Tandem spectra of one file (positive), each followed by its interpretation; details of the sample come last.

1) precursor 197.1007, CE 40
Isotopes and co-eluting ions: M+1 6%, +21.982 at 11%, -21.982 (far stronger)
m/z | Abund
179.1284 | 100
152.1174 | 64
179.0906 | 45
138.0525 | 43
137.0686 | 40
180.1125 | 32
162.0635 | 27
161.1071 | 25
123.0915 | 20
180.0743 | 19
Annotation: The ion is C6H14N4NaO2+. Some main peaks are unassigned, so the spectrum may be mixed. Eluted at 16.7 min.

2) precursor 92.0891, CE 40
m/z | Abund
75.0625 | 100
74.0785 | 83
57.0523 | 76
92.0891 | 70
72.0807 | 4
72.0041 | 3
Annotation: Losses from the precursor: NH3 to 75.0625, H2O to 74.0785, H2O + NH3 to 57.0523. No confident formula. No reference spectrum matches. Eluted at 15.5 min.

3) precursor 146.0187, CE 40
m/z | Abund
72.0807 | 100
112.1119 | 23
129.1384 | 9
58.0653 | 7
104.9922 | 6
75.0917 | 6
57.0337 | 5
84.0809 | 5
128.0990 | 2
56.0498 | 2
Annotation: No confident formula. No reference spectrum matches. The spectrum may be mixed. Eluted at 14.4 min.

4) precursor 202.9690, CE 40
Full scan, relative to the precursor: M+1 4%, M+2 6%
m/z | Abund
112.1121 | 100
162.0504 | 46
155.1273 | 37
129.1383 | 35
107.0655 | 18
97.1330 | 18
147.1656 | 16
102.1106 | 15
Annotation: No confident formula. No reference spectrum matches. Eluted at 11.1 min.

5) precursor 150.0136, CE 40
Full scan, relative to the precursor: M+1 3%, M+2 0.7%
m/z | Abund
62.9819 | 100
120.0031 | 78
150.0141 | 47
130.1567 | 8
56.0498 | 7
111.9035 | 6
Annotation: Losses from the precursor: CH2O to 120.0031. No confident formula. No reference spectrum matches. Eluted at 10.8 min.

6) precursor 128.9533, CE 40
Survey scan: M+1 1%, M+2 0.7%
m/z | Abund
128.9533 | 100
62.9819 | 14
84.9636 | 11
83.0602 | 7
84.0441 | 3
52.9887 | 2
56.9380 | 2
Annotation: Reads as inorganic or metal-containing ion. Eluted at 12.2 min.

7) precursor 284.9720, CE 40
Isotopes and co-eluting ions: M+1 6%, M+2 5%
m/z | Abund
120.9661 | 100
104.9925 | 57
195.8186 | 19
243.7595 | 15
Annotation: Reads as inorganic or metal-containing ion. Eluted at 11.7 min.

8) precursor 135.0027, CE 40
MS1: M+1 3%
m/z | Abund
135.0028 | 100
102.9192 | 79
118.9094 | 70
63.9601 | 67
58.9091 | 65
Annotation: Reads as inorganic or metal-containing ion. Eluted at 11.7 min.

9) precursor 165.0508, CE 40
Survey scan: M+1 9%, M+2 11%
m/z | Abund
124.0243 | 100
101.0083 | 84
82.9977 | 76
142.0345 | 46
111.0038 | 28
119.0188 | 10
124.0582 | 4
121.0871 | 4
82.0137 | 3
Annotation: Probably not a sample metabolite as such: magnesium adduct ion, MgC6H9N2O2+. Eluted at 14.9 min.

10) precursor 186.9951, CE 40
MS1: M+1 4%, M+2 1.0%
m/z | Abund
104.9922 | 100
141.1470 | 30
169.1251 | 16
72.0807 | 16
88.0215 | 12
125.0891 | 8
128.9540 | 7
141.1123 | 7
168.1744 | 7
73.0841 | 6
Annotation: No confident formula. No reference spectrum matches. Eluted at 14.8 min.

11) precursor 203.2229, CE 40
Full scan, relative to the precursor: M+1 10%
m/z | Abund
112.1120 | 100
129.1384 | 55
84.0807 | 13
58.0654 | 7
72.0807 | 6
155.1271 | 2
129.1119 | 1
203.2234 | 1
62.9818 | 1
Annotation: The ion is C10H27N4+. Some main peaks are unassigned, so the spectrum may be mixed. Eluted at 14.4 min.

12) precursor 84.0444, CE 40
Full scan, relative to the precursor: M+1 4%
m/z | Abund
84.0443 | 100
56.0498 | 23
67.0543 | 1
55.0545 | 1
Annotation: Ion C4H6NO+, likely [M+H]+ of C4H5NO; structure open. Eluted at 14.7 min.
Peaks:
- 56.0498 = C3H6N+ (CO lost)
- 84.0443 = precursor

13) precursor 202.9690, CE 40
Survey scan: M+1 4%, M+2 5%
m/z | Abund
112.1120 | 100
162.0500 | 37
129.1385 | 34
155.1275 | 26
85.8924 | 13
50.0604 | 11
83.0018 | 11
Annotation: No confident formula. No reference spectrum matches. Eluted at 12.1 min.

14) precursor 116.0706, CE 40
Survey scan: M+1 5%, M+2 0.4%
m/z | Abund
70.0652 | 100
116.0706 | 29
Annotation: The ion is C5H10NO2+. This scan alone may not settle the call. Eluted at 16.0 min.
Peaks:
- 70.0652 = C4H8N+ (CH2O2 lost)
- 116.0706 = precursor

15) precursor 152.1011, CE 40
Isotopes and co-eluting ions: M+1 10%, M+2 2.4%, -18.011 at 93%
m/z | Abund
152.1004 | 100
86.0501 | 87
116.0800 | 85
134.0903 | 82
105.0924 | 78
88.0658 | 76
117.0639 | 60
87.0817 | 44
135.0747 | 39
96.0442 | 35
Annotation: Losses from the precursor: NH3 to 135.0747, H2O to 134.0903, H2O + NH3 to 117.0639, 2 H2O to 116.0800. No confident formula. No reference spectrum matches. Eluted at 17.0 min.

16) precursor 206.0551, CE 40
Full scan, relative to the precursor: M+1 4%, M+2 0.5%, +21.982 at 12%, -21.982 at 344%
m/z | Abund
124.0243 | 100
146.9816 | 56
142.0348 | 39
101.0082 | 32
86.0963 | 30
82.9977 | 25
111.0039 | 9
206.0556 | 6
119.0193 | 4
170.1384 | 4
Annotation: Ion formula probably C5H14NNaO4P+. Eluted at 15.0 min.

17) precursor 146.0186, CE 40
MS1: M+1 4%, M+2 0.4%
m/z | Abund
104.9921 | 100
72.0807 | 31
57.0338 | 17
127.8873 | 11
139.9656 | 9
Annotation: No confident formula. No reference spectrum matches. Eluted at 11.4 min.

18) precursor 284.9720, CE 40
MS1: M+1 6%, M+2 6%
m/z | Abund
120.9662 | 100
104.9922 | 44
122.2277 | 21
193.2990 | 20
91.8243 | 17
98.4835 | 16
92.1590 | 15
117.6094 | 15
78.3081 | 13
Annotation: Probably not a sample metabolite as such: salt cluster ion, C4H9O8PNa3+. Eluted at 10.8 min.

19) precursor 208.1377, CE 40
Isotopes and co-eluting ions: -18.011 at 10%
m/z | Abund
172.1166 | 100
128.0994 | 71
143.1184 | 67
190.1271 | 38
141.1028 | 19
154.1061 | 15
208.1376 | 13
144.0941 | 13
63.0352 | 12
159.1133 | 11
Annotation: Losses from the precursor: H2O to 190.1271, 2 H2O to 172.1166, 3 H2O to 154.1061. No confident formula. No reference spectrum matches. Eluted at 14.9 min.

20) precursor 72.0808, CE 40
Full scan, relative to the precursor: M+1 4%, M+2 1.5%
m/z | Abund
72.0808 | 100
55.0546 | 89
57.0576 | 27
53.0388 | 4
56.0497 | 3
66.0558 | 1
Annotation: The ion is C4H10N+. Possibly formed in the source. Eluted at 16.5 min.
Peaks:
- 55.0546 = C4H7+ (NH3 lost)
- 72.0808 = precursor

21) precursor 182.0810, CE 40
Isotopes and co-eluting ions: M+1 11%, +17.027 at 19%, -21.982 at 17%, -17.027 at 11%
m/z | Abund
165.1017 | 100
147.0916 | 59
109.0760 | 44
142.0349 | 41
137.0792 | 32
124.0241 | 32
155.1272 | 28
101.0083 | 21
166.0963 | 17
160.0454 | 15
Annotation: Fragments with one fitting formula: 147.0916 C9H11N2+, 109.0760 C6H9N2+. No confident formula. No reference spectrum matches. Eluted at 11.1 min.

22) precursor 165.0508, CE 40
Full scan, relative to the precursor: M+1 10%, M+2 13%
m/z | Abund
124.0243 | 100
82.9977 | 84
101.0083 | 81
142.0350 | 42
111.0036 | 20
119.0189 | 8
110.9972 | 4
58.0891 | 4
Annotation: Probably not a sample metabolite as such: magnesium adduct ion, MgC6H9N2O2+. Eluted at 16.5 min.

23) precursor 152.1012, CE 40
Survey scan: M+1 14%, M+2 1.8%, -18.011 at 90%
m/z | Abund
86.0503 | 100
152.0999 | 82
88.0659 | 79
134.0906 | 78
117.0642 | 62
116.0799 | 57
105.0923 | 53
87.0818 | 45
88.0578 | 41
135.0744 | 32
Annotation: Losses from the precursor: NH3 to 135.0744, H2O to 134.0906, H2O + NH3 to 117.0642, 2 H2O to 116.0799. No confident formula. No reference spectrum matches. Eluted at 14.6 min.

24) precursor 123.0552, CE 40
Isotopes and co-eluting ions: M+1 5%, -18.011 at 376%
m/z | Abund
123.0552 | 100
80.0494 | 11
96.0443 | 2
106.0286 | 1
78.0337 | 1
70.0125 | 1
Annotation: Tentatively Nicotinamide, NC(=O)c1cccnc1 (C6H6N2O, [M+H]+). Class: Pyridines and derivatives. Eluted at 10.9 min.
Peaks:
- 78.0337 = C5H4N+ (CH3NO lost)
- 80.0494 = C5H6N+ (HNCO lost)
- 96.0443 = C5H6NO+ (HCN lost)
- 106.0286 = C6H4NO+ (NH3 lost)
- 123.0552 = precursor
Possible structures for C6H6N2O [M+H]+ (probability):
- Nicotinamide, NC(=O)c1cccnc1 (0.61)
- other (0.39)

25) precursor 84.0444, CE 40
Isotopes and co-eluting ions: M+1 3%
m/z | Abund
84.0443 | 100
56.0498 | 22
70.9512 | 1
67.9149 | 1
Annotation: Ion C4H6NO+, likely [M+H]+ of C4H5NO; structure open. Eluted at 15.1 min.
Peaks:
- 56.0498 = C3H6N+ (CO lost)
- 84.0443 = precursor
Possible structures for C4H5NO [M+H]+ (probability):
- 3-methylideneazetidin-2-one, C=C1CNC1=O (0.07)
- 3-ethenylaziridin-2-one, C=CC1NC1=O (0.04)
- allyl isocyanate, C=CCN=C=O (0.04)
- other (0.85)

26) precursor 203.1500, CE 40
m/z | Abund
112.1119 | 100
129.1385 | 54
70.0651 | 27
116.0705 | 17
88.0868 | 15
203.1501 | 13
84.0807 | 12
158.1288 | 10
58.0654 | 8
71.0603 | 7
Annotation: Tentatively Symmetric dimethylarginine, CN=C(NC)NCCCC(N)C(=O)O (C8H18N4O2, [M+H]+). Class: Carboxylic acids and derivatives. The spectrum may be mixed. Eluted at 15.9 min.
Peaks:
- 58.0654 = C3H8N+
- 70.0651 = C4H8N+
- 71.0603 = C3H7N2+
- 84.0807 = C5H10N+
- 88.0868 = C3H10N3+
- 112.1119 = C7H14N+ (CH5N3O2 lost)
- 116.0705 = C5H10NO2+ (C3H9N3 lost)
- 129.1385 = C7H17N2+ (CH2N2O2 lost)
- 158.1288 = C7H16N3O+ (CH3NO lost)
- 203.1501 = precursor
Possible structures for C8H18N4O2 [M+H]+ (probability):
- Symmetric dimethylarginine, CN=C(NC)NCCCC(N)C(=O)O (0.51)
- C[N+](C)=C(N)NCCCC(N)C(=O)[O-] (0.04)
- other (0.45)

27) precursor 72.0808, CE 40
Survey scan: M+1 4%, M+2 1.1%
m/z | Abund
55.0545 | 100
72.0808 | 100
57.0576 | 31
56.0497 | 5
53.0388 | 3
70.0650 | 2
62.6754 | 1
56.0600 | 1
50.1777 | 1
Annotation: The ion is C4H10N+. Possibly formed in the source. Eluted at 15.5 min.
Peaks:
- 55.0545 = C4H7+ (NH3 lost)
- 56.0497 = C3H6N+ (CH4 lost)
- 72.0808 = precursor

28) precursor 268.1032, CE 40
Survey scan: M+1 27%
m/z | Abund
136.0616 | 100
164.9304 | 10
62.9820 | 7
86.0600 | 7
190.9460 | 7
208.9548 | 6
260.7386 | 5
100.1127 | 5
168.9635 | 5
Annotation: Ion formula probably C10H14N5O4+. Eluted at 16.0 min.
Peaks:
- 86.0600 = C4H8NO+
- 136.0616 = C5H6N5+
Possible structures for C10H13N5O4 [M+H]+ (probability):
- Adenosine, Nc1ncnc2c1ncn2C1OC(CO)C(O)C1O (0.18)
- 2-(hydroxymethyl)-5-(2-imino-1H-purin-9-yl)oxolane-3,4-diol, N=c1nc2c(c[nH]1)ncn2C1OC(CO)C(O)C1O (0.03)
- other (0.79)

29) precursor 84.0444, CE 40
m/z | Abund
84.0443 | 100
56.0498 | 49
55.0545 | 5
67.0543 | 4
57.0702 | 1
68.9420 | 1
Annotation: Ion C4H6NO+, likely [M+H]+ of C4H5NO; structure open. The spectrum may be mixed. Eluted at 17.6 min.
Peaks:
- 56.0498 = C3H6N+ (CO lost)
- 84.0443 = precursor

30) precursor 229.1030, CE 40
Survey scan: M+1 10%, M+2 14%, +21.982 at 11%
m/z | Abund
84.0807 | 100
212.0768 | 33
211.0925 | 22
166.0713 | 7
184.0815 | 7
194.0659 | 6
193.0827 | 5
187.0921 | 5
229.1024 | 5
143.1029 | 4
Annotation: Losses from the precursor: NH3 to 212.0768, H2O to 211.0925. No confident formula. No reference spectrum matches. Eluted at 17.4 min.

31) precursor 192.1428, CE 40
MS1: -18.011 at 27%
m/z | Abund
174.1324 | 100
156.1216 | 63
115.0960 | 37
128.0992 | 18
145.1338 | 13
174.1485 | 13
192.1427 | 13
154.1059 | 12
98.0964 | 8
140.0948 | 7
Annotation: Losses from the precursor: H2O to 174.1324, 2 H2O to 156.1216. No confident formula. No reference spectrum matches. Eluted at 15.8 min.

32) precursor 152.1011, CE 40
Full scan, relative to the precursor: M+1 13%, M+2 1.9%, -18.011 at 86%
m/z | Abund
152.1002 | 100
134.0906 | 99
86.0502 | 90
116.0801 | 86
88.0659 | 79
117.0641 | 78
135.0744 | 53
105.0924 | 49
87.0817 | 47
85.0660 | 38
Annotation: Losses from the precursor: NH3 to 135.0744, H2O to 134.0906, H2O + NH3 to 117.0641, 2 H2O to 116.0801. No confident formula. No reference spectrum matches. Eluted at 15.3 min.

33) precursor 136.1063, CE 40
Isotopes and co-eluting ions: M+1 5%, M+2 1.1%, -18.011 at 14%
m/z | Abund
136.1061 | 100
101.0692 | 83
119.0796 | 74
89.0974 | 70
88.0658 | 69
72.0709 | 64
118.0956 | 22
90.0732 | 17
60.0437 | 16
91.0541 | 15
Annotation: Losses from the precursor: NH3 to 119.0796, H2O to 118.0956, H2O + NH3 to 101.0692. No confident formula. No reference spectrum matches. Eluted at 16.2 min.

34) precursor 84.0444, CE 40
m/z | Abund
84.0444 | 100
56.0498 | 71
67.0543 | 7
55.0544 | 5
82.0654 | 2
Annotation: Ion C4H6NO+, likely [M+H]+ of C4H5NO; structure open. The spectrum may be mixed. Eluted at 17.2 min.
Peaks:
- 56.0498 = C3H6N+ (CO lost)
- 84.0444 = precursor

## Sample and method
Species: Mus musculus
Mass spectrometer: Thermo Q Exactive Orbitrap
Preparation in this study: Organoids washed in PBS, flash-frozen; extracted with 80% methanol and freeze-thaw, speedvac dried, resuspended in 80% acetonitrile; HILIC (XBridge BEH Amide) Q Exactive Orbitrap, polarity switching, m/z 60-900, data-dependent MS2.
Extract: 80% methanol
Material: embryonic stem cell derived eye organoids
Treatment: none (no isotopic labeling)
Strain: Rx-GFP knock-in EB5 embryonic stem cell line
Genotype: wild type
Dataset: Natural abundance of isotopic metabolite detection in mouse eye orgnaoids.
